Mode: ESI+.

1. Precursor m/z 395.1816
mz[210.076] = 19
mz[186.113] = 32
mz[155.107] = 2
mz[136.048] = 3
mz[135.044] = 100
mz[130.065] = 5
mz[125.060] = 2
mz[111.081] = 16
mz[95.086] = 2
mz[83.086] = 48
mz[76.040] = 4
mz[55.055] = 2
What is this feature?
Candidate ion formulas, none certain: C19H27N2O7+ (94% of fragment height). If right, neutral C19H26N2O7, [M+H]+. Under C19H27N2O7+: fragments: 210.076 C10H12NO4+, 186.113 C9H16NO3+, 135.044 C8H7O2+, 130.065 C9H8N+, 111.081 C7H11O+, 83.086 C6H11+, 76.040 C2H6NO2+. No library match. Retention time: 2.1 min.

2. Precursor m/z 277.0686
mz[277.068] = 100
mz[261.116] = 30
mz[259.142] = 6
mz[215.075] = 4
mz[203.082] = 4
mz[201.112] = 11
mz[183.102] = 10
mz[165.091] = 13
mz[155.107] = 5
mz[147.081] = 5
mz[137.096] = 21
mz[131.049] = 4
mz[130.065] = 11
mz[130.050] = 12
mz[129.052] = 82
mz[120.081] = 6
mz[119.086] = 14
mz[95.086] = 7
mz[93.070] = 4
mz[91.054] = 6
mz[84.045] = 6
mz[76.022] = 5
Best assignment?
Likely formula C12H14O6 ([M+Na]+, ion C12H14NaO6+). This ion alone may not settle the call. Confidence 0.78. Retention time: 2.3 min.
Fragment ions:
  277.068 precursor
  165.091 C10H13O2+
  147.081 C10H11O+
  137.096 C9H13O+
  131.049 C9H7O+
  129.052 C4H10NaO3+
  119.086 C9H11+
  95.086 C7H11+
  93.070 C7H9+
  91.054 C7H7+

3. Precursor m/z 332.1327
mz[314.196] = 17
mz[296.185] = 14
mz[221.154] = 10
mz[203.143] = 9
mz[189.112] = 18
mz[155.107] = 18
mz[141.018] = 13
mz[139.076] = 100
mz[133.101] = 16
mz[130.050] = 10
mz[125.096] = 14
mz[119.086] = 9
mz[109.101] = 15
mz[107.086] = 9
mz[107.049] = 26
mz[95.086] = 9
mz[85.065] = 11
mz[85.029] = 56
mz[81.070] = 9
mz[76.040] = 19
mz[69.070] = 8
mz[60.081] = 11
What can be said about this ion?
Likely formula C14H18O8 ([M+NH4]+, ion C14H22NO8+). Confidence 0.86. Retention time: 2.4 min.
Fragment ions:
  189.112 C9H17O4+
  155.107 C9H15O2+
  141.018 C6H5O4+
  139.076 C8H11O2+
  133.101 C10H13+
  125.096 C8H13O+
  119.086 C9H11+
  109.101 C8H13+
  107.086 C8H11+
  107.049 C7H7O+
  95.086 C7H11+
  85.065 C5H9O+
  85.029 C4H5O2+
  81.070 C6H9+
  69.070 C5H9+

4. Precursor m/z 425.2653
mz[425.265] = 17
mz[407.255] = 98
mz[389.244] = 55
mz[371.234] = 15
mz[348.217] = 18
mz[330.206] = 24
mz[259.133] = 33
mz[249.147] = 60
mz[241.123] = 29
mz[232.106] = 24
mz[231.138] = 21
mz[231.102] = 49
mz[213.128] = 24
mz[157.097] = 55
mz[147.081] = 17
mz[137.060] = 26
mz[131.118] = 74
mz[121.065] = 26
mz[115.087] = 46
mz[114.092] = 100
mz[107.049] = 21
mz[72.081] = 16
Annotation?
Likely formula C22H36N2O6 ([M+H]+, ion C22H37N2O6+). Confidence 0.83. Retention time: 2.5 min.
Fragment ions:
  425.265 precursor
  407.255 C22H35N2O5+ (H2O lost)
  389.244 C22H33N2O4+ (2 H2O lost)
  371.234 C22H31N2O3+ (3 H2O lost)
  348.217 C20H30NO4+ (C2H7NO2 lost)
  330.206 C20H28NO3+ (C2H9NO3 lost)
  231.138 C15H19O2+
  231.102 C14H15O3+
  213.128 C15H17O+
  157.097 C7H13N2O2+
  147.081 C10H11O+
  137.060 C8H9O2+
  131.118 C6H15N2O+
  121.065 C8H9O+
  115.087 C5H11N2O+
  114.092 C6H12NO+
  107.049 C7H7O+
  72.081 C4H10N+

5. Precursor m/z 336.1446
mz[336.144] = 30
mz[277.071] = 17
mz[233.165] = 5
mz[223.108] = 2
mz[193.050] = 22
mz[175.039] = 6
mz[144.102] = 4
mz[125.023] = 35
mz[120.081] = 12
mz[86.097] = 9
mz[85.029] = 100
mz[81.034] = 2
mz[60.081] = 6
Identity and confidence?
Likely formula C17H21NO6 ([M+H]+, ion C17H22NO6+). Confidence 0.79. Retention time: 2.6 min.
Fragment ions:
  336.144 precursor
  277.071 C14H13O6+ (C3H9N lost)
  193.050 C10H9O4+
  175.039 C10H7O3+
  125.023 C6H5O3+
  120.081 C8H10N+
  86.097 C5H12N+
  85.029 C4H5O2+
  60.081 C3H10N+
Chance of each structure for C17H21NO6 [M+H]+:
  C[N+](C)(C)CC(CC(=O)[O-])OC(=O)c1ccc(Cc2ccco2)o1 (in silico), p=17%
  C[N+](C)(C)CC(CC(=O)[O-])OC(=O)C=CC=CC(=O)c1ccco1 (in silico), p=3%
  something else, p=80%

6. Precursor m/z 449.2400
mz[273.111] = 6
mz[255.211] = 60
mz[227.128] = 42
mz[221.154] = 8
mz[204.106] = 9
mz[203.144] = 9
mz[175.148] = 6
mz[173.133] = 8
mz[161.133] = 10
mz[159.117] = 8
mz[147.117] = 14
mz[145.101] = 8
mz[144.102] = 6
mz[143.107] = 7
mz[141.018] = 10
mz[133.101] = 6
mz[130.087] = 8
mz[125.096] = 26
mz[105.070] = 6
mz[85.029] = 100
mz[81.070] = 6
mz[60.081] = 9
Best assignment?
Small ions: 173.133 C13H17+, 161.133 C12H17+, 159.117 C12H15+, 147.117 C11H15+, 145.101 C11H13+, 143.107 C8H15O2+, 133.101 C10H13+, 130.087 C6H12NO2+, 105.070 C8H9+, 85.029 C4H5O2+, 81.070 C6H9+, 60.081 C3H10N+. Possible markers: 85.029 (the acylcarnitine marker). Candidate ion formulas, none certain: C22H33N4O6+ (96% of fragment height). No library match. Retention time: 2.9 min.

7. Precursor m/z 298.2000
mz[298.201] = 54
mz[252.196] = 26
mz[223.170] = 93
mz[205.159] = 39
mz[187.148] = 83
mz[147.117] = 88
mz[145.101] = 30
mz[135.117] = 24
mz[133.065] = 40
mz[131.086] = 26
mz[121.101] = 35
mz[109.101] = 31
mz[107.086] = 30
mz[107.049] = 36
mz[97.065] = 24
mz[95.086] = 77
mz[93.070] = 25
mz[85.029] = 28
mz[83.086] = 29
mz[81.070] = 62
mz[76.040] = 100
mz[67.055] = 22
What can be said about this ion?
Tentatively the lipid FA 14:2;O amide of glycine (C16H27NO4, [M+H]+). Confidence 0.53. Retention time: 2.9 min.
Fragment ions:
  298.201 precursor
  252.196 C15H26NO2+ (CH2O2 lost)
  223.170 C14H23O2+ (C2H5NO2 lost)
  205.159 C14H21O+ (C2H7NO3 lost)
  187.148 C14H19+
  147.117 C11H15+
  145.101 C11H13+
  135.117 C10H15+
  133.065 C9H9O+
  131.086 C10H11+
  121.101 C9H13+
  109.101 C8H13+
  107.086 C8H11+
  107.049 C7H7O+
  97.065 C6H9O+
  95.086 C7H11+
  93.070 C7H9+
  85.029 C4H5O2+
  83.086 C6H11+
  81.070 C6H9+
  76.040 C2H6NO2+
  67.055 C5H7+

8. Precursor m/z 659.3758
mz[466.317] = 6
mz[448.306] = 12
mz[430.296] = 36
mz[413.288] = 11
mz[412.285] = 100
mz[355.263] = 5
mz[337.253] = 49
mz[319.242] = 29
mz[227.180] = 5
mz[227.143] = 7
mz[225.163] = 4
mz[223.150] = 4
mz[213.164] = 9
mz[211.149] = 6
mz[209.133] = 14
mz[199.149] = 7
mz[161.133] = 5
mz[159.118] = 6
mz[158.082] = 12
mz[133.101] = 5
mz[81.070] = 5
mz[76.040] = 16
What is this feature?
Composition C32H55N2O12+; not identified further. Confidence 0.98. Retention time: 3.0 min.
Fragment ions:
  466.317 C26H44NO6+
  448.306 C26H42NO5+
  430.296 C26H40NO4+
  355.263 C24H35O2+
  337.253 C24H33O+
  319.242 C24H31+
  227.180 C17H23+
  227.143 C16H19O+
  225.163 C17H21+
  223.150 C17H19+
  213.164 C16H21+
  211.149 C16H19+
  209.133 C16H17+
  199.149 C15H19+
  161.133 C12H17+
  159.118 C12H15+
  158.082 C7H12NO3+
  133.101 C10H13+
  81.070 C6H9+
  76.040 C2H6NO2+

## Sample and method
Source: Homo sapiens
Acquired on: Q Exactive
Method: C18 positive ESI, Q Exactive
Extract: methanol
Material: urine
Clinical group: healthy
Study: Amerindians UrbanizationGradient
